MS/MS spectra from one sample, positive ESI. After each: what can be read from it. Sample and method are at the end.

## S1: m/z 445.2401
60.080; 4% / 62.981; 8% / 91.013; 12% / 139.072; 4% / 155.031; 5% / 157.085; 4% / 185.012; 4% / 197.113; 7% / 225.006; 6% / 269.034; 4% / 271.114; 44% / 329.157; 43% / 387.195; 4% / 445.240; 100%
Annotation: Ion formula probably C20H38NaO9+. Confidence 0.67. RT = 567 s.
Peaks: m/z 445.240 C20H38NaO9+ precursor; m/z 329.157 C14H26NaO7+; m/z 271.114 C11H20NaO6+; m/z 155.031 C5H8NaO4+; m/z 139.072 C6H12NaO2+

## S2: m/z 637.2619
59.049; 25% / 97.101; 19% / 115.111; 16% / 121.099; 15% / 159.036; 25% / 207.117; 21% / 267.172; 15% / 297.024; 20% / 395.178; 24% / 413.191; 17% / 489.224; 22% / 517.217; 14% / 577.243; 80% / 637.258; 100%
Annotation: Ion formula probably C33H42NaO11+. Confidence 0.63. RT = 495 s.
Peaks: m/z 637.258 C33H42NaO11+ precursor; m/z 413.191 C22H30NaO6+; m/z 207.117 C16H15+; m/z 115.111 C7H15O+; m/z 97.101 C7H13+; m/z 59.049 C3H7O+
Structure candidates for C33H42O11 [M+Na]+, most likely first: Taxchinin A, C=C1C(O)CC(OC(C)=O)C2(C)C(OC(C)=O)C(OC(=O)c3ccccc3)C3=C(C)C(O)CC3(C(C)(C)O)C(OC(C)=O)C12: 0.13; C=C1C(O)CC(OC(C)=O)C2(C)C(OC(=O)c3ccccc3)C(O)C3=C(C)C(OC(C)=O)CC3(C(C)(C)O)C(OC(C)=O)C12: 0.03; none of these: 0.84

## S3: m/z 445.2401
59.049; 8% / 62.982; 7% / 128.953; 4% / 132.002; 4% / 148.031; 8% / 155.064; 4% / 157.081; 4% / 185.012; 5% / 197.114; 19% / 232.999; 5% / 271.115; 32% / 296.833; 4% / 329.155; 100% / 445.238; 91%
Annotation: Ion formula probably C20H38NaO9+. Confidence 0.67. RT = 618 s.
Peaks: m/z 445.238 C20H38NaO9+ precursor; m/z 329.155 C14H26NaO7+; m/z 271.115 C11H20NaO6+; m/z 197.114 C9H18NaO3+; m/z 59.049 C3H7O+

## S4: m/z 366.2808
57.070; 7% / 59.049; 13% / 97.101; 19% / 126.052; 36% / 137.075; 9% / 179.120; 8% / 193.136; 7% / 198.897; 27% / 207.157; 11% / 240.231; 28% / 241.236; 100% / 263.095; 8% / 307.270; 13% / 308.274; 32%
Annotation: Ion formula probably C19H38N2NaO3+. What was isolated is the M+1 isotope of that ion. RT = 543 s

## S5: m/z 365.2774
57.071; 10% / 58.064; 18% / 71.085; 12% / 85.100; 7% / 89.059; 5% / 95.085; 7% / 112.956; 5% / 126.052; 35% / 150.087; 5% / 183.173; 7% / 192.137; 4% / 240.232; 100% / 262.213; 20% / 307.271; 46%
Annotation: Likely Lauramidopropyl betaine, CCCCCCCCCCCC(=O)NCCC[N+](C)(C)CC(=O)[O-] or a close isomer (C19H38N2O3, [M+Na]+). Likely class: Carboxylic acids and derivatives. Confidence 0.74. RT = 554 s.
Peaks: m/z 262.213 C15H29NNaO+; m/z 240.232 C15H30NO+; m/z 183.173 C12H23O+; m/z 126.052 C4H9NNaO2+; m/z 85.100 C6H13+; m/z 71.085 C5H11+; m/z 58.064 C3H8N+; m/z 57.071 C4H9+
Structure candidates for C19H38N2O3 [M+Na]+, most likely first: Lauramidopropyl betaine, CCCCCCCCCCCC(=O)NCCC[N+](C)(C)CC(=O)[O-]: 0.74; none of these: 0.26

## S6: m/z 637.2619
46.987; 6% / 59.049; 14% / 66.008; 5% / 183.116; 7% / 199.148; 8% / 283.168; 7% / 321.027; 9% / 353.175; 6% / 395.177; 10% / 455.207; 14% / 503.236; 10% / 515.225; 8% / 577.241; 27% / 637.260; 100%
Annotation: Ion formula probably C33H42NaO11+. Confidence 0.81. RT = 703 s.
Peaks: m/z 637.260 C33H42NaO11+ precursor; m/z 577.241 C31H38NaO9+; m/z 503.236 C29H36NaO6+; m/z 321.027 C14H9O9+; m/z 199.148 C15H19+; m/z 59.049 C3H7O+
Structure candidates for C33H42O11 [M+Na]+, most likely first: Taxchinin A, C=C1C(O)CC(OC(C)=O)C2(C)C(OC(C)=O)C(OC(=O)c3ccccc3)C3=C(C)C(O)CC3(C(C)(C)O)C(OC(C)=O)C12: 0.17; none of these: 0.83

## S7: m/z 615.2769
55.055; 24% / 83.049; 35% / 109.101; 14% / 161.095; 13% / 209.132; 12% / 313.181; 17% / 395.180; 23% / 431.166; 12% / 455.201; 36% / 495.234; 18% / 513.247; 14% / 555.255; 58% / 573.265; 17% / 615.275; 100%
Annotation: Ion formula probably C31H44NaO11+. Confidence 0.54. RT = 584 s.
Peaks: m/z 615.275 C31H44NaO11+ precursor; m/z 573.265 C29H42NaO10+; m/z 555.255 C29H40NaO9+; m/z 455.201 C24H32NaO7+; m/z 431.166 C21H28NaO8+; m/z 395.180 C22H28NaO5+; m/z 313.181 C20H25O3+; m/z 209.132 C16H17+; m/z 109.101 C8H13+; m/z 83.049 C5H7O+; m/z 55.055 C4H7+

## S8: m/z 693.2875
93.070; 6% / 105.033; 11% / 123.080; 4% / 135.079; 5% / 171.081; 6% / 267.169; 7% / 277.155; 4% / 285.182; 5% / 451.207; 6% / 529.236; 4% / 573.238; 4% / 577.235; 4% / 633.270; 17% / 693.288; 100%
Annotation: Ion formula probably C36H46NaO12+. A better scan would help confirm this. Confidence 0.80. RT = 559 s.
Peaks: m/z 693.288 C36H46NaO12+ precursor; m/z 577.235 C31H38NaO9+; m/z 573.238 C30H37O11+; m/z 451.207 C25H32NaO6+; m/z 285.182 C17H26NaO2+; m/z 277.155 C18H22NaO+; m/z 171.081 C12H11O+; m/z 123.080 C8H11O+; m/z 105.033 C7H5O+; m/z 93.070 C7H9+

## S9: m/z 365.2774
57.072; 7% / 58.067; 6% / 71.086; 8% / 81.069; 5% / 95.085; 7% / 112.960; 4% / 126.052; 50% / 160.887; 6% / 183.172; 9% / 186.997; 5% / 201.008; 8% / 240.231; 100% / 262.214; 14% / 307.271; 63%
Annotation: Likely Lauramidopropyl betaine, CCCCCCCCCCCC(=O)NCCC[N+](C)(C)CC(=O)[O-] or a close isomer (C19H38N2O3, [M+Na]+). Likely class: Carboxylic acids and derivatives. Confidence 0.74. RT = 493 s.
Peaks: m/z 307.271 C17H36N2NaO+; m/z 262.214 C15H29NNaO+; m/z 240.231 C15H30NO+; m/z 126.052 C4H9NNaO2+; m/z 95.085 C7H11+; m/z 71.086 C5H11+; m/z 58.067 C3H8N+
Structure candidates for C19H38N2O3 [M+Na]+, most likely first: Lauramidopropyl betaine, CCCCCCCCCCCC(=O)NCCC[N+](C)(C)CC(=O)[O-]: 0.74; none of these: 0.26

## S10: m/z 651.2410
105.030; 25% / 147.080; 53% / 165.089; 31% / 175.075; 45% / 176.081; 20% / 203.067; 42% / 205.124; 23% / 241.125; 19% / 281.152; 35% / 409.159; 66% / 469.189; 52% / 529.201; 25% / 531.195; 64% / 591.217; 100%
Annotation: Ion formula probably C33H40NaO12+. Confidence 0.86. RT = 645 s.
Peaks: m/z 591.217 C31H36NaO10+; m/z 531.195 C29H32NaO8+; m/z 529.201 C26H34NaO10+; m/z 469.189 C26H29O8+; m/z 409.159 C22H26NaO6+; m/z 205.124 C13H17O2+; m/z 203.067 C10H12NaO3+; m/z 175.075 C11H11O2+; m/z 165.089 C8H14NaO2+; m/z 147.080 C10H11O+; m/z 105.030 C5H6NaO+

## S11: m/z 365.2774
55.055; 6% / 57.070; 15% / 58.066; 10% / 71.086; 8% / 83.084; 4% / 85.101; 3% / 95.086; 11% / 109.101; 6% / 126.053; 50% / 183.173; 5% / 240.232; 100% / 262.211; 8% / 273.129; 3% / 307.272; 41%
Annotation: Likely Lauramidopropyl betaine, CCCCCCCCCCCC(=O)NCCC[N+](C)(C)CC(=O)[O-] or a close isomer (C19H38N2O3, [M+Na]+). Likely class: Carboxylic acids and derivatives. Confidence 0.86. RT = 654 s.
Peaks: m/z 240.232 C15H30NO+; m/z 183.173 C12H23O+; m/z 126.053 C4H9NNaO2+; m/z 109.101 C8H13+; m/z 95.086 C7H11+; m/z 71.086 C5H11+; m/z 58.066 C3H8N+; m/z 57.070 C4H9+; m/z 55.055 C4H7+
Structure candidates for C19H38N2O3 [M+Na]+, most likely first: Lauramidopropyl betaine, CCCCCCCCCCCC(=O)NCCC[N+](C)(C)CC(=O)[O-]: 0.86; none of these: 0.14

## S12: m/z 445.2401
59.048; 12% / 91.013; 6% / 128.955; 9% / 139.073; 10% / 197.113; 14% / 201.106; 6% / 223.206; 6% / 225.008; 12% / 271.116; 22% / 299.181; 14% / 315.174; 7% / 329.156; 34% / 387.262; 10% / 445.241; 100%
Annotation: Ion formula probably C20H38NaO9+. Confidence 0.67. RT = 665 s.
Peaks: m/z 445.241 C20H38NaO9+ precursor; m/z 329.156 C14H26NaO7+; m/z 299.181 C14H28NaO5+; m/z 271.116 C11H20NaO6+; m/z 223.206 C15H27O+; m/z 139.073 C6H12NaO2+; m/z 59.048 C3H7O+

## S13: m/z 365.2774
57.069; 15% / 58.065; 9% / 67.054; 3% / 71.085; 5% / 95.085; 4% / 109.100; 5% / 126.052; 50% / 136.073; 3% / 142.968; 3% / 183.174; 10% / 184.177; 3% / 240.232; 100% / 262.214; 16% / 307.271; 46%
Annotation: Likely Lauramidopropyl betaine, CCCCCCCCCCCC(=O)NCCC[N+](C)(C)CC(=O)[O-] or a close isomer (C19H38N2O3, [M+Na]+). Likely class: Carboxylic acids and derivatives. Confidence 0.76. RT = 707 s.
Peaks: m/z 307.271 C17H36N2NaO+; m/z 240.232 C15H30NO+; m/z 183.174 C12H23O+; m/z 126.052 C4H9NNaO2+; m/z 71.085 C5H11+; m/z 58.065 C3H8N+; m/z 57.069 C4H9+
Structure candidates for C19H38N2O3 [M+Na]+, most likely first: Lauramidopropyl betaine, CCCCCCCCCCCC(=O)NCCC[N+](C)(C)CC(=O)[O-]: 0.76; none of these: 0.24

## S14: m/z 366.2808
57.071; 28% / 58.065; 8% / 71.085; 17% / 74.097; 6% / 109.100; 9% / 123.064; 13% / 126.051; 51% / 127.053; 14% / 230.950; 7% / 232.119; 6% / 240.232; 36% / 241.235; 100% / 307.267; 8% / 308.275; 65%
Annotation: Ion formula probably C19H38N2NaO3+. What was isolated is the M+1 isotope of that ion. RT = 609 s

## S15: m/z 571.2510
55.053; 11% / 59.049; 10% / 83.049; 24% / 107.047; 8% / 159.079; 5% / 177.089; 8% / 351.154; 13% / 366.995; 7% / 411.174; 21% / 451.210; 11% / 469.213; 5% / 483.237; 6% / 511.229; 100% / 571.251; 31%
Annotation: Ion formula probably C29H40NaO10+. Confidence 0.58. RT = 650 s.
Peaks: m/z 571.251 C29H40NaO10+ precursor; m/z 511.229 C27H36NaO8+; m/z 411.174 C22H28NaO6+; m/z 351.154 C20H24NaO4+; m/z 177.089 C9H14NaO2+; m/z 107.047 C5H8NaO+; m/z 83.049 C5H7O+; m/z 59.049 C3H7O+; m/z 55.053 C4H7+
Structure candidates for C29H40O10 [M+Na]+, most likely first: CC=C(C)C(=O)OC1C(O)CC2C(C)(C3CC4C=COC4O3)C(C)CC(OC(C)=O)C2(COC(C)=O)C12CO2: 0.19; none of these: 0.81

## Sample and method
Source: Euphorbia amygdaloides ssp semiperfoliata
Preparation in this study: Plant extract and fractions analysed by supercritical fluid chromatography (CO2 with ethanol) on an Agilent 6540 QTOF.
Sample metadata: method: SFC-QTOF MS/MS, Agilent 6540, CO2 with ethanol
Data set: SFC-MS/MS of extract and fractions from Euphorbia amygdaloides ssp semiperfoliata (Euphorbiaceae, plant)
